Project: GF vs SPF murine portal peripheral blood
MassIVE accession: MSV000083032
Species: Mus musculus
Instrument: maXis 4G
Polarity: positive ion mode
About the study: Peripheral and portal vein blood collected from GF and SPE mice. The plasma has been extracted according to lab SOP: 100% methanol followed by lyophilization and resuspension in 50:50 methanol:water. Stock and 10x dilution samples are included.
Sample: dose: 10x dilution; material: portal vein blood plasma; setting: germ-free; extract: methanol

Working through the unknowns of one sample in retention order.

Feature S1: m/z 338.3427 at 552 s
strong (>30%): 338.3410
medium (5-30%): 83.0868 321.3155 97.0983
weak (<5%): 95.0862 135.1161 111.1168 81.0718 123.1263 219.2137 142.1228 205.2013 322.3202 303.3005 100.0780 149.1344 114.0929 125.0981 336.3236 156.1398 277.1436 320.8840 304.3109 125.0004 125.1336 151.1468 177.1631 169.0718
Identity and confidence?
Probably FA 22:1 amide, C22H43NO, as [M+H]+.

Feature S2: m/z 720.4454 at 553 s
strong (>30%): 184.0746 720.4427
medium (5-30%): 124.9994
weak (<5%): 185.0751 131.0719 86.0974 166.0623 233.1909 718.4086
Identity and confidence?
Probably PC 28:3;O3, C36H66NO11P, as [M+H]+. Estimated probability 0.71.
Peak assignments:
- 720.4427: C36H67NO11P+ precursor
- 184.0746: C5H15NO4P+
- 131.0719: C6H11O3+
- 124.9994: C2H6O4P+

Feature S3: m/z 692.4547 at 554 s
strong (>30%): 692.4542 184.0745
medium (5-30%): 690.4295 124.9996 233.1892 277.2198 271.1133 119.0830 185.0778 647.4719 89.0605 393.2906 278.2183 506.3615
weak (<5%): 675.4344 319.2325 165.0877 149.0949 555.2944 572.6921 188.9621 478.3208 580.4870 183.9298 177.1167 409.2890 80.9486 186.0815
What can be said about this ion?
Ion formula probably C35H67NO10P+. This scan alone may not settle the call. Estimated probability 0.70.
Peak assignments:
- 692.4542: C35H67NO10P+ precursor
- 506.3615: C26H53NO6P+
- 409.2890: C24H42O3P+
- 271.1133: C20H15O+
- 184.0745: C5H15NO4P+
- 124.9996: C2H6O4P+

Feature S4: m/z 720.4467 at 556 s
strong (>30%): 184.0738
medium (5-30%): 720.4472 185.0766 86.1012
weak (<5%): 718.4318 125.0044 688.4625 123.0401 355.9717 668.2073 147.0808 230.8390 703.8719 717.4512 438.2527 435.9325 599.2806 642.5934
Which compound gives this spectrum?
Probably PC 28:3;O3, C36H66NO11P, as [M+H]+. Estimated probability 0.75.
Peak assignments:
- 720.4472: C36H67NO11P+ precursor
- 184.0738: C5H15NO4P+

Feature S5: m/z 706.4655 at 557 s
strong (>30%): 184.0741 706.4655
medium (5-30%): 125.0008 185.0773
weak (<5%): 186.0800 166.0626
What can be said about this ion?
Composition C36H69NO10P+; not identified further. Class: Glycerophospholipids. Estimated probability 0.98.
Peak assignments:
- 706.4655: C36H69NO10P+ precursor
- 184.0741: C5H15NO4P+
- 125.0008: C2H6O4P+

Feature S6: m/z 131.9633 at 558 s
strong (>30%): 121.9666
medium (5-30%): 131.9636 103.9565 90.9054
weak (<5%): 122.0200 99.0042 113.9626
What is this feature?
Reads as inorganic or metal-containing ion. Estimated probability 0.80.

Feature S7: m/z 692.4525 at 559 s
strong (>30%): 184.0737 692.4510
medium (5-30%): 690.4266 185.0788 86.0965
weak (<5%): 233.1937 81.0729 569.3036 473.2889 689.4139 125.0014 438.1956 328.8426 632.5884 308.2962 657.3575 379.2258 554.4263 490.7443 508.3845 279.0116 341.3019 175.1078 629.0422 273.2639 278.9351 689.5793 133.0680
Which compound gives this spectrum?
Ion formula probably C35H67NO10P+.
Peak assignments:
- 692.4510: C35H67NO10P+ precursor
- 184.0737: C5H15NO4P+
- 86.0965: C5H12N+

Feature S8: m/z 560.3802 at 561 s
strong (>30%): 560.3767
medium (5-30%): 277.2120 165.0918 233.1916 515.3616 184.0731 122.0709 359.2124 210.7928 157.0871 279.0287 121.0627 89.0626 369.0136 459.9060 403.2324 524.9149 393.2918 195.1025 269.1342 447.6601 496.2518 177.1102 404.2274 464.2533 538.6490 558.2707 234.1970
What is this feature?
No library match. No confident formula. Precursor loses CH3NO to 515.3616.
